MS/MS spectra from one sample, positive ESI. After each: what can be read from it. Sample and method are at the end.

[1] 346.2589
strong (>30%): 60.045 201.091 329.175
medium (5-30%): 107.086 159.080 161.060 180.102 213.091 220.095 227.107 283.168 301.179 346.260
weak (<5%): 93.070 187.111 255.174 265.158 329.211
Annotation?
Ion formula C18H36NO5+; adduct and structure open. This scan alone may not settle the call. Some main peaks are unassigned, so the spectrum may be mixed. Observed at 230 s.

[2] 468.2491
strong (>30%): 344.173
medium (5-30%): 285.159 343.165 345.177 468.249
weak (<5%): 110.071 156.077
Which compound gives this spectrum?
Ion formula probably C26H34N3O5+. The call may need more than this one scan. Estimated probability 0.58. Observed at 215 s.

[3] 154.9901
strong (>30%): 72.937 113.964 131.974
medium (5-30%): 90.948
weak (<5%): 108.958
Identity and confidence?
Likely inorganic or metal-containing ion. Estimated probability 0.80. Observed at 225 s.

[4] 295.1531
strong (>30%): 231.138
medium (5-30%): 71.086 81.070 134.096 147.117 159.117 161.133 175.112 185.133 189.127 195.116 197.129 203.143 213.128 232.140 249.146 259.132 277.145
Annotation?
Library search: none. Candidate ion formulas, none certain: C16H23O5+ (score 0.86, explains 73%). The first would be C16H22O5 as [M+H]+. Losses from the precursor: 2 H2O to 259.132, CH2O2 + H2O to 231.138. Fragments with one fitting formula: 161.133 C12H17+, 159.117 C12H15+, 147.117 C11H15+, 81.070 C6H9+, 71.086 C5H11+. Observed at 214 s.

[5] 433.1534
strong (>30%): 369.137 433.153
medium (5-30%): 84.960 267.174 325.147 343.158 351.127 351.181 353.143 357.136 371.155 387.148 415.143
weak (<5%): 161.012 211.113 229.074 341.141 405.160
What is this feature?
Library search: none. Candidate ion formulas, none certain: C20H25N4O5S+ (score 0.59, explains 88%). The first would be C20H24N4O5S as [M+H]+. Losses from the precursor: H2O to 415.143, CH2O2 to 387.148, CH2O2 + H2O to 369.137. Observed at 231 s.

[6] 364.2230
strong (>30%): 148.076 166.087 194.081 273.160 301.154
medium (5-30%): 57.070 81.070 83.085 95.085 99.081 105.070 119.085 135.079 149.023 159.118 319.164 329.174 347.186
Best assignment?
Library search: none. Candidate ion formulas, none certain: C19H30N3O4+ (score 0.50, explains 84%). The first would be C19H29N3O4 as [M+H]+. Losses from the precursor: C3H9NO2 to 273.160. Fragments with one fitting formula: 166.087 C9H12NO2+, 119.085 C9H11+, 105.070 C8H9+, 99.081 C6H11O+, 95.085 C7H11+, 83.085 C6H11+, 81.070 C6H9+, 57.070 C4H9+. Observed at 213 s.

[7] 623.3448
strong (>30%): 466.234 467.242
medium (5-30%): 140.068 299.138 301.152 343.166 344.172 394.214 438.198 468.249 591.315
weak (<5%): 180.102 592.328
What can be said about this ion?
Ion formula probably C34H47N4O7+. Estimated probability 0.66. Observed at 227 s.

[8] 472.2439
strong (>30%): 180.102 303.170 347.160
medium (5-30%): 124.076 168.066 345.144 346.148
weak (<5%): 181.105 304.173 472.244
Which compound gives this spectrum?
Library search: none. No formula scored well. Fragments with one fitting formula: 168.066 C8H10NO3+, 124.076 C7H10NO+. Observed at 228 s.

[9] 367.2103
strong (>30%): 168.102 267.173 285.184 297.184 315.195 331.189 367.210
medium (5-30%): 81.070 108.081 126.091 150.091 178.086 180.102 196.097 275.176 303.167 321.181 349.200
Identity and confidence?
Ion formula probably C20H31O6+. This scan alone may not settle the call. Observed at 221 s.

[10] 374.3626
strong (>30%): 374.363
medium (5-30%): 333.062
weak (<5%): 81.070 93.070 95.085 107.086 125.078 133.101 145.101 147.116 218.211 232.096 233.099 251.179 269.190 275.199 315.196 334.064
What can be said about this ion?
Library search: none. No formula scored well. Fragments with one fitting formula: 147.116 C11H15+, 145.101 C11H13+, 133.101 C10H13+, 107.086 C8H11+, 95.085 C7H11+, 93.070 C7H9+, 81.070 C6H9+. Observed at 222 s.

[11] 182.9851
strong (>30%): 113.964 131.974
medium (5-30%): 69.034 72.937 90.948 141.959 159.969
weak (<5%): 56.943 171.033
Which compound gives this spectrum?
Likely inorganic or metal-containing ion. Estimated probability 0.80. Observed at 224 s.

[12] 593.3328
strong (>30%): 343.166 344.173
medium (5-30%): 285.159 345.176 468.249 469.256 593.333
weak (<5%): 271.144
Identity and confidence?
C33H45N4O6+; most likely C33H44N4O6 as [M+H]+. No structure assigned. Estimated probability 0.74. Observed at 231 s.
Structure candidates for C33H44N4O6 [M+H]+, most likely first: CCC1=C(C)C(Cc2[nH]c(C=C3N=C(CC4NC(=O)C(C)C4CC)C(C)=C3CCC(=O)O)c(CCC(=O)O)c2C)NC1=O (in silico), p=0.16 | other, p=0.84

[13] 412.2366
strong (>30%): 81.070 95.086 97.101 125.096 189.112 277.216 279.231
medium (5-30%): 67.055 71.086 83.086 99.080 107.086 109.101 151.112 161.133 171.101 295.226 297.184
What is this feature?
Ion formula probably C18H38NO7S+. This scan alone may not settle the call. Estimated probability 0.71. Observed at 224 s.

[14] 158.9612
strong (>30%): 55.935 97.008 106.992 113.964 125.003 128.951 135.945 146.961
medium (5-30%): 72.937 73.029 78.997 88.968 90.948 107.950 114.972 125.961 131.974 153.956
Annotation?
Likely inorganic or metal-containing ion. Estimated probability 0.80. Observed at 207 s.

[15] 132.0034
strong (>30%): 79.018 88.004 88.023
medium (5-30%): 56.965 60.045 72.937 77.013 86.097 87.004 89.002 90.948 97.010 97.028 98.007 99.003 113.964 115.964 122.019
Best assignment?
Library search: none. No formula scored well. Observed at 225 s.

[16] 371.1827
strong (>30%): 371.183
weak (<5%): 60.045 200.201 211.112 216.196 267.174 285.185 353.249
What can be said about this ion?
Ion formula probably C20H28NaO5+. This scan alone may not settle the call. Estimated probability 0.90. Observed at 230 s.

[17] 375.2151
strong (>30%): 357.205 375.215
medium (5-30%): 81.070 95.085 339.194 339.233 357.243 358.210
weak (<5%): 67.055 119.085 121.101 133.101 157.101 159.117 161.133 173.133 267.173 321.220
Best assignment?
C20H32NaO5+; most likely C20H32O5 as [M+Na]+. No structure assigned. This scan alone may not settle the call. Estimated probability 0.79. Observed at 229 s.
Structure candidates for C20H32O5 [M+Na]+, most likely first: Prostaglandin H2, CCCCCC(O)C=CC1C2CC(OO2)C1CC=CCCCC(=O)O, p=0.26 | Grayanotoxin II, C=C1C2CCC3C(O)C2(CC(O)C2(O)C1CC(O)C2(C)C)CC3(C)O, p=0.04 | CC(C)C1CC2C3(C)CC4(O)OC(C5C(C)C(O)CC53O)C2(O)C14C, p=0.03 | other, p=0.67

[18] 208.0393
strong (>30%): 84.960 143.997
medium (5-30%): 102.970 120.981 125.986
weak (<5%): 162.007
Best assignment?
Reads as calcium adduct ion (CaC7H10N3O2+). Estimated probability 0.80. Observed at 210 s.

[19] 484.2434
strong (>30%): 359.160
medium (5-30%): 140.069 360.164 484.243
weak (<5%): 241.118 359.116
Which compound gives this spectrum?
Ion formula probably C26H34N3O6+. Estimated probability 0.75. Observed at 227 s.

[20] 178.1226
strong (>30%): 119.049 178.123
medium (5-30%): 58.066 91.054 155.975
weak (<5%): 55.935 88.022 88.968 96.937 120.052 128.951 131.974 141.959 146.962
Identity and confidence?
Ion formula C11H16NO+; adduct and structure open. This scan alone may not settle the call. Estimated probability 0.98. Observed at 216 s.
Structure candidates for C11H16NO [M]+, most likely first: (2-formylphenyl)methyl-trimethylazanium, C[N+](C)(C)Cc1ccccc1C=O, p=0.30 | (3-formylphenyl)methyl-trimethylazanium, C[N+](C)(C)Cc1cccc(C=O)c1, p=0.25 | trimethyl(phenacyl)azanium, C[N+](C)(C)CC(=O)c1ccccc1, p=0.09 | (4-formylphenyl)methyl-trimethylazanium, C[N+](C)(C)Cc1ccc(C=O)cc1, p=0.07 | other, p=0.29

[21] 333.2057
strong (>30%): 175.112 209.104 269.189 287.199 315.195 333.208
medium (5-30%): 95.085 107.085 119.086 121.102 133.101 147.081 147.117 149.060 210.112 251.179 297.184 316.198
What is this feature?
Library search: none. No formula scored well. Losses from the precursor: H2O to 315.195, 2 H2O to 297.184, CH2O2 + H2O to 269.189. Fragments with one fitting formula: 147.117 C11H15+, 133.101 C10H13+, 121.102 C9H13+, 119.086 C9H11+, 107.085 C8H11+, 95.085 C7H11+. Observed at 227 s.

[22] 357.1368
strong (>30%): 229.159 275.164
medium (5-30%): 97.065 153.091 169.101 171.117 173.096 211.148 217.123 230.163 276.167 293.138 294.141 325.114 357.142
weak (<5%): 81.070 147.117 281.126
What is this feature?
Ion formula probably C17H25O6S+. Another ion of the same compound would help confirm this. Estimated probability 0.59. Observed at 216 s.

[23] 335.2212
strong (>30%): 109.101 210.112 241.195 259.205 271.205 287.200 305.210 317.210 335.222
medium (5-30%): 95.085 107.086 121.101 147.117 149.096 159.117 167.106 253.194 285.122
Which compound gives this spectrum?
C20H31O4+; most likely C20H30O4 as [M+H]+. No structure assigned. Estimated probability 0.88. Observed at 226 s.

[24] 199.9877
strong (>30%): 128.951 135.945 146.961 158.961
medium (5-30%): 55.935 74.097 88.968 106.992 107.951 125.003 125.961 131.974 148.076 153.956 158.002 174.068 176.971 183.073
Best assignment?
Likely inorganic or metal-containing ion. Estimated probability 0.80. Observed at 211 s.

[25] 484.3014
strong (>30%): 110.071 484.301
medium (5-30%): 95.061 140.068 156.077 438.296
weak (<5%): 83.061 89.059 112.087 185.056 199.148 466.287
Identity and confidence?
C24H42N3O7+; most likely C24H41N3O7 as [M+H]+. No structure assigned. Estimated probability 0.81. Observed at 209 s.
Structure candidates for C24H41N3O7 [M+H]+, most likely first: CC(CCCCCCCCCC(=O)NC(Cc1cnc[nH]1)C(=O)O)OC1OC(C)C(O)CC1O (in silico), p=0.11 | other, p=0.89

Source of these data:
Source: Mus musculus
Mass spectrometer: Q Exactive
Preparation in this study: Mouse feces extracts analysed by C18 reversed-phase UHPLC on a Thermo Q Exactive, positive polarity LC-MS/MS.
Sample: genotype: Fpr1 knockout; medium: low-fat diet; material: feces
Title: SEED - Fpr1
